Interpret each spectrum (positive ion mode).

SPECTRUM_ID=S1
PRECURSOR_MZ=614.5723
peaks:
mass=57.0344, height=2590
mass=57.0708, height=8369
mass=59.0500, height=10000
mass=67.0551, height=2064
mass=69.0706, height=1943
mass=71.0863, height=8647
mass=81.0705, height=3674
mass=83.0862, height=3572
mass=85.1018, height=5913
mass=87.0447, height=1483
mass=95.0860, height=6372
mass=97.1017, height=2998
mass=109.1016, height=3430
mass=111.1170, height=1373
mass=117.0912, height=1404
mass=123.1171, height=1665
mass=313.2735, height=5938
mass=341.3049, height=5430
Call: By mass alone: 123.1171 C9H15+, 117.0912 C6H13O2+, 111.1170 C8H15+, 109.1016 C8H13+, 97.1017 C7H13+, 95.0860 C7H11+, 87.0447 C4H7O2+, 85.1018 C6H13+, 83.0862 C6H11+, 81.0705 C6H9+, 71.0863 C5H11+, 69.0706 C5H9+, 67.0551 C5H7+, 59.0500 C3H7O+. No confident formula. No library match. RT 64.6 min.

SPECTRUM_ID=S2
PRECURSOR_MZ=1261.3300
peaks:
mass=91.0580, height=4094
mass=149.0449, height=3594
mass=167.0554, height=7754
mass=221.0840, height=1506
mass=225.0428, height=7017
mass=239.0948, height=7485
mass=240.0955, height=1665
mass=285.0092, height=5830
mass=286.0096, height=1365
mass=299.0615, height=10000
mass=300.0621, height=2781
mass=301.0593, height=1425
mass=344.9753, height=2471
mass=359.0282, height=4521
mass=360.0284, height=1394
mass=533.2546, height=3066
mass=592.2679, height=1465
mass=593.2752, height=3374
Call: Likely siloxane background ion. (p = 0.95). RT 64.6 min.

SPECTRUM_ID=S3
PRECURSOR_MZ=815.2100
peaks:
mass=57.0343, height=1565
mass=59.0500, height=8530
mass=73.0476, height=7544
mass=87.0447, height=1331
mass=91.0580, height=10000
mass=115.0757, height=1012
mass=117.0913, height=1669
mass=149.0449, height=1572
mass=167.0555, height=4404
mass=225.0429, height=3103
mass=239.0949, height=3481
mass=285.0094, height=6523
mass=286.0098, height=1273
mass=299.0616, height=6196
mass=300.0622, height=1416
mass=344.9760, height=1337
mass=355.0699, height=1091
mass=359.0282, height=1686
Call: Likely siloxane background ion. (p = 0.95). RT 64.7 min.

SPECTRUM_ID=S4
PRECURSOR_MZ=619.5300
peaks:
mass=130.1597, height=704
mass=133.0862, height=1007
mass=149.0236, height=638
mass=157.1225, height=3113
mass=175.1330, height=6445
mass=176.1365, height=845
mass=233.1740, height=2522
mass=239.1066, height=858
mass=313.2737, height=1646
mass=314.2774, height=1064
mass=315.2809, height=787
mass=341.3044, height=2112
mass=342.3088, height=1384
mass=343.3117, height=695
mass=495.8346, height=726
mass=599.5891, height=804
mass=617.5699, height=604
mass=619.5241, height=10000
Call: By mass alone: 130.1597 C8H20N+. No confident formula. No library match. RT 64.7 min.

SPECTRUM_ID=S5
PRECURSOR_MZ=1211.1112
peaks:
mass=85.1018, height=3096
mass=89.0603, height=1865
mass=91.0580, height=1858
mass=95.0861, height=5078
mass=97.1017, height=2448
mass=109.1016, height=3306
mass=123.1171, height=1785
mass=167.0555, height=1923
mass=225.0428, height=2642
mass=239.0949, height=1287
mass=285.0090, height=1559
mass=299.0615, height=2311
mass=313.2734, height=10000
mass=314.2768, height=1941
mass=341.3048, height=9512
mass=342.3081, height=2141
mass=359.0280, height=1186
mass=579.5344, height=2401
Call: By mass alone: 123.1171 C9H15+, 109.1016 C8H13+, 97.1017 C7H13+, 95.0861 C7H11+, 89.0603 C4H9O2+, 85.1018 C6H13+. Commonly read as 89.0603 (polyethylene glycol unit), though other structures fit. No confident formula. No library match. RT 64.7 min.

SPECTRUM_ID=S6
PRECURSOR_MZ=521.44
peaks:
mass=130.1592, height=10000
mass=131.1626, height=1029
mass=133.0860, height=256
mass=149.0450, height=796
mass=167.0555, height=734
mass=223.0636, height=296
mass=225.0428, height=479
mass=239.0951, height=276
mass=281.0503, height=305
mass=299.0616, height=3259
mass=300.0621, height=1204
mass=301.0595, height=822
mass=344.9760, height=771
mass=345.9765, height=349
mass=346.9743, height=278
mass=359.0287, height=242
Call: By mass alone: 149.0450 C5H9O5+, 130.1592 C8H20N+. No confident formula. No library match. RT 64.7 min.

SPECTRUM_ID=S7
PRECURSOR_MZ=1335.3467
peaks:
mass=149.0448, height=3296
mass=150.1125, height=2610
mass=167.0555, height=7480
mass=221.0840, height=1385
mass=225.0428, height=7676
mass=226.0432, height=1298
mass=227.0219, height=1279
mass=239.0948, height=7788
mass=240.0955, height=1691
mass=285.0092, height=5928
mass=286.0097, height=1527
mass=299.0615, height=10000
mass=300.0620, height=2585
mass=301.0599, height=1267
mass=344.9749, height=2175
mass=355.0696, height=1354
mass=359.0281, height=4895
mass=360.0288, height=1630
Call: Likely siloxane background ion. (p = 0.95). RT 64.7 min.

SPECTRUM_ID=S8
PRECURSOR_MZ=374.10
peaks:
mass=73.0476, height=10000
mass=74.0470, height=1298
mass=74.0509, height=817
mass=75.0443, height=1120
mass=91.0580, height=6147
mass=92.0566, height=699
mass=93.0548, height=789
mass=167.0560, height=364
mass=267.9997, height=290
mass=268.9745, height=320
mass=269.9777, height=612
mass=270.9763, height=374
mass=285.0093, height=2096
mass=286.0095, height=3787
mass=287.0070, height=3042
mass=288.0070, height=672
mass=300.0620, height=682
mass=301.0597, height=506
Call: Likely metal adduct ion. (p = 0.53). RT 64.8 min.

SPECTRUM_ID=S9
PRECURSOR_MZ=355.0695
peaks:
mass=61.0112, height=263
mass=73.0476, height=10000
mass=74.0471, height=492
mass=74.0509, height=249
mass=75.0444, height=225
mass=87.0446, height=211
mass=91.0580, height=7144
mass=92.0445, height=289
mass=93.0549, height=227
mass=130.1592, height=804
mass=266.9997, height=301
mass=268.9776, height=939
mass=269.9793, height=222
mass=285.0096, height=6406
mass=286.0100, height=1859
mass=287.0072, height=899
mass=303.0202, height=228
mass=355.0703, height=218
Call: Likely siloxane background ion. (p = 0.95). RT 64.8 min.

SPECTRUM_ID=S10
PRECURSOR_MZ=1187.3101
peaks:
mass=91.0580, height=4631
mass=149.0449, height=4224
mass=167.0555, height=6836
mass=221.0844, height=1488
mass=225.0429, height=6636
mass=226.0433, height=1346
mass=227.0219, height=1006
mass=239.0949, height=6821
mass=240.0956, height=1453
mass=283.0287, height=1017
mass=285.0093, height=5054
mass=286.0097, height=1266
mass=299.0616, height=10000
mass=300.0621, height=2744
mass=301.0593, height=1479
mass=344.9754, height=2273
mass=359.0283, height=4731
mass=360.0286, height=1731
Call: Likely siloxane background ion. (p = 0.95). RT 64.8 min.

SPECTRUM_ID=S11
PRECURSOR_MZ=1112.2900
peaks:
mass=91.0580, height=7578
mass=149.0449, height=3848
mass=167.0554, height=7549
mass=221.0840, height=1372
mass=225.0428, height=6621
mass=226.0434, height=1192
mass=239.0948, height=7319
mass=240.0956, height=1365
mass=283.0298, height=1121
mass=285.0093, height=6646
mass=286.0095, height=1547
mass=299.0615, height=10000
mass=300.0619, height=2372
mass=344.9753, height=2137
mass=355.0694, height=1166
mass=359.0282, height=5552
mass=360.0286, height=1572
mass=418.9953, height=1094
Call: Likely siloxane background ion. (p = 0.95). RT 64.8 min.

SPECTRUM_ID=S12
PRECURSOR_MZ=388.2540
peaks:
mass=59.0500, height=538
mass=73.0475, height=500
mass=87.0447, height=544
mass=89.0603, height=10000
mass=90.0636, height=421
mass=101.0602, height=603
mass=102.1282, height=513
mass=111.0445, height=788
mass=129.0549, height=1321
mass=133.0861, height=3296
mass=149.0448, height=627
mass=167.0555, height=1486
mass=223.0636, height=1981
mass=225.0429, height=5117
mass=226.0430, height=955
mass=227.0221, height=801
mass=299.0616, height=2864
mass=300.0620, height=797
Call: By mass alone: 129.0549 C6H9O3+, 111.0445 C6H7O2+, 102.1282 C6H16N+, 101.0602 C5H9O2+, 89.0603 C4H9O2+, 87.0447 C4H7O2+, 59.0500 C3H7O+. Commonly read as 89.0603 (polyethylene glycol unit), though other structures fit. No confident formula. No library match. RT 64.8 min.

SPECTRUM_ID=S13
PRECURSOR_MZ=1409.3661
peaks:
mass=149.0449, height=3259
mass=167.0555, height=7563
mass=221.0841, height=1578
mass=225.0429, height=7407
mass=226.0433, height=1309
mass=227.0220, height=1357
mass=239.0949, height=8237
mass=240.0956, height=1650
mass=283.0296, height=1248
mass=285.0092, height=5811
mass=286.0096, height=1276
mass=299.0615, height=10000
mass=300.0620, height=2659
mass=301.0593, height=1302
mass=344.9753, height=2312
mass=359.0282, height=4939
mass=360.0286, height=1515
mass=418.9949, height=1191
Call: Likely siloxane background ion. (p = 0.95). RT 64.8 min.

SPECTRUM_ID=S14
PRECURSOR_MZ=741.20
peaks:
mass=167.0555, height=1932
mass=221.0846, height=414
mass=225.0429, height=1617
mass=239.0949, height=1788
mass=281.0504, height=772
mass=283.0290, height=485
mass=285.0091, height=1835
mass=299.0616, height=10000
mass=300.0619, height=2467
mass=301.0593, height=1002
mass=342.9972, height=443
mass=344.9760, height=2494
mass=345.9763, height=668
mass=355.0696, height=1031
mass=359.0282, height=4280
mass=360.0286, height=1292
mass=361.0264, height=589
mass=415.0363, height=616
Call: Likely siloxane background ion. (p = 0.95). RT 64.9 min.

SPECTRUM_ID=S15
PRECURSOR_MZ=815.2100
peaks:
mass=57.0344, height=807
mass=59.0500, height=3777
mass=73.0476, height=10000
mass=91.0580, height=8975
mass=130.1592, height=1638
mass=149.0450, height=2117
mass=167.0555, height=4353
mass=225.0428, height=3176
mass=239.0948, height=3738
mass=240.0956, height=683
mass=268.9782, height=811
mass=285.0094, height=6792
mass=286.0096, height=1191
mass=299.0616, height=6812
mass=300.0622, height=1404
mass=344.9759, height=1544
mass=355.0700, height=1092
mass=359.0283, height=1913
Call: Likely siloxane background ion. (p = 0.95). RT 64.9 min.

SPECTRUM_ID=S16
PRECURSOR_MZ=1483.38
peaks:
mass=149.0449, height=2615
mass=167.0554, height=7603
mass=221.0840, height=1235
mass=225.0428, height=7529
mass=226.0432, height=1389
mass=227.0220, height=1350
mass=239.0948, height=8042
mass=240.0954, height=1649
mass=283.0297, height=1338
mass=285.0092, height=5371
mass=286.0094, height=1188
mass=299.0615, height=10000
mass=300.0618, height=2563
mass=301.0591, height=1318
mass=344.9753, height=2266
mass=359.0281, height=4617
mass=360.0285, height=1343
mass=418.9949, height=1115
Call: Likely siloxane background ion. (p = 0.95). RT 64.9 min.

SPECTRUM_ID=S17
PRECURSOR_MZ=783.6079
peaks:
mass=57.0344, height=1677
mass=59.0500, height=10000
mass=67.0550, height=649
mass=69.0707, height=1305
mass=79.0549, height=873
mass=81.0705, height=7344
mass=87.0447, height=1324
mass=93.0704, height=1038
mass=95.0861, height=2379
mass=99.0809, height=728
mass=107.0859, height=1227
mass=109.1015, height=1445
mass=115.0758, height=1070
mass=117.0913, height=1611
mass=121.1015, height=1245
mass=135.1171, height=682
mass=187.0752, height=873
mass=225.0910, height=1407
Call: By mass alone: 135.1171 C10H15+, 121.1015 C9H13+, 117.0913 C6H13O2+, 115.0758 C6H11O2+, 109.1015 C8H13+, 107.0859 C8H11+, 99.0809 C6H11O+, 95.0861 C7H11+, 93.0704 C7H9+, 87.0447 C4H7O2+, 81.0705 C6H9+, 79.0549 C6H7+, 69.0707 C5H9+, 67.0550 C5H7+, 59.0500 C3H7O+. No confident formula. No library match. RT 64.9 min.

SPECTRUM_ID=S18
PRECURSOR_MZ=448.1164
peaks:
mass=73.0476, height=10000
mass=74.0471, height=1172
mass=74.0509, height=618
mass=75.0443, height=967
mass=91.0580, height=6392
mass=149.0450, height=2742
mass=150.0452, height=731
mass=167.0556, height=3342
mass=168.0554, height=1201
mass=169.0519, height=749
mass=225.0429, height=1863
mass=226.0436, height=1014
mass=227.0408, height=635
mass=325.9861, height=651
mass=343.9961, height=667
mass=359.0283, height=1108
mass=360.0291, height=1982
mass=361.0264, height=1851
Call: By mass alone: 169.0519 C9H5N4+, 149.0450 C5H9O5+, 75.0443 C3H7O2+. No confident formula. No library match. RT 64.9 min.

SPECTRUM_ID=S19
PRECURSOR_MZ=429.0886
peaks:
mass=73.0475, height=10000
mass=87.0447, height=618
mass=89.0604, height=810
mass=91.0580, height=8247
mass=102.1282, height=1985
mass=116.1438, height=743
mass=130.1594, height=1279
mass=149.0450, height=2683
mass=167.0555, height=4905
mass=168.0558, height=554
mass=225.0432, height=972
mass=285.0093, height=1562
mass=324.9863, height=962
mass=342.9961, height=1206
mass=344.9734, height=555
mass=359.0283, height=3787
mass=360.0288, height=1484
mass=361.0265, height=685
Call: Likely metal adduct ion. This scan alone may not settle the call. (p = 0.95). RT 64.9 min.

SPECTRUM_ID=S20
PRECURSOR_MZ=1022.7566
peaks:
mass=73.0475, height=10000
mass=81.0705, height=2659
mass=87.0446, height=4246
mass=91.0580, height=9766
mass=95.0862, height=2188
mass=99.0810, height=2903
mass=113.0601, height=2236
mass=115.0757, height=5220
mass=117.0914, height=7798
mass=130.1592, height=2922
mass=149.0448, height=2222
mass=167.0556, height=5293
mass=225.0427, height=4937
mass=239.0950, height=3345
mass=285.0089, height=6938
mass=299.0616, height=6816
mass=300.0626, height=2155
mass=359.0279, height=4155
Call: Likely siloxane background ion. (p = 0.95). RT 64.9 min.

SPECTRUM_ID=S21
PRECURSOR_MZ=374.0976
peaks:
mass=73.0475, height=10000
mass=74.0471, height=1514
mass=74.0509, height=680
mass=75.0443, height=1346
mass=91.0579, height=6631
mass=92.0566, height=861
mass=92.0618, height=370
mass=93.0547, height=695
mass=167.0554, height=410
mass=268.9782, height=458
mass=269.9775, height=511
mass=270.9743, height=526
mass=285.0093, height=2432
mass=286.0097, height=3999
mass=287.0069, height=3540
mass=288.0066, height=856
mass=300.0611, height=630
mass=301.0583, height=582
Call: Likely metal adduct ion. (p = 0.53). RT 64.9 min.

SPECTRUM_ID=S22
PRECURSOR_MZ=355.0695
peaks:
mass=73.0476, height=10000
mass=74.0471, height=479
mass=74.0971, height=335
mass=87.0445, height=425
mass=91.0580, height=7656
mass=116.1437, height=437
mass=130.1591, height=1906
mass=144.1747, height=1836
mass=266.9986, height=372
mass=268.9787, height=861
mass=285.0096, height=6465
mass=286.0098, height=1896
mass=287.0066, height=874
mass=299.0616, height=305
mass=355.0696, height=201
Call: Likely siloxane background ion. (p = 0.95). RT 65.0 min.

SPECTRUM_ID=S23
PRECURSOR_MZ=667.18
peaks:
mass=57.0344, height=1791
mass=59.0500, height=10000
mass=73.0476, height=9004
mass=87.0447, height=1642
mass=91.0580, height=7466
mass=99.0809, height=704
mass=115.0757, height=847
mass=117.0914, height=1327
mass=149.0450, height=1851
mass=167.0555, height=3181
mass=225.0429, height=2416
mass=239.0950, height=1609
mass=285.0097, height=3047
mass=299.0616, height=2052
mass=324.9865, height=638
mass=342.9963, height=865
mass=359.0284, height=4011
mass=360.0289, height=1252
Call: Likely siloxane background ion. (p = 0.95). RT 65.0 min.

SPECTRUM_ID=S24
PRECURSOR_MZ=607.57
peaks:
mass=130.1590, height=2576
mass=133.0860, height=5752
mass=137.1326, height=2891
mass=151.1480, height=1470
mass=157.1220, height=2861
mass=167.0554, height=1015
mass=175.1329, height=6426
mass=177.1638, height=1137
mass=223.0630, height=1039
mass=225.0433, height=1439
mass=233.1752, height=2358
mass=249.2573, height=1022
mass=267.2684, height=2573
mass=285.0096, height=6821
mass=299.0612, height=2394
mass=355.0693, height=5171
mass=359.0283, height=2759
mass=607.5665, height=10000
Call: By mass alone: 137.1326 C10H17+, 130.1590 C8H20N+. No confident formula. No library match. RT 65.0 min.

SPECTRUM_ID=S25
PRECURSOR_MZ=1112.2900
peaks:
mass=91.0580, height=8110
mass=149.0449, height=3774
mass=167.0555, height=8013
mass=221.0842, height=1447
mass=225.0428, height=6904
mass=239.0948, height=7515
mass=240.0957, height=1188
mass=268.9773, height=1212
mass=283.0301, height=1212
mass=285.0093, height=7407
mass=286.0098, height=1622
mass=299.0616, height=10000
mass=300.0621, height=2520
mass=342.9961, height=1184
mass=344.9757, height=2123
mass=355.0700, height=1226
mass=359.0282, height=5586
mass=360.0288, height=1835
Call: Likely siloxane background ion. (p = 0.95). RT 65.0 min.

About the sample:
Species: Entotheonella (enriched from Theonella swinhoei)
MS platform: Q Exactive
Study: Theonella swinhoei (yellow chemotype) and Entotheonella enriched cell fractions
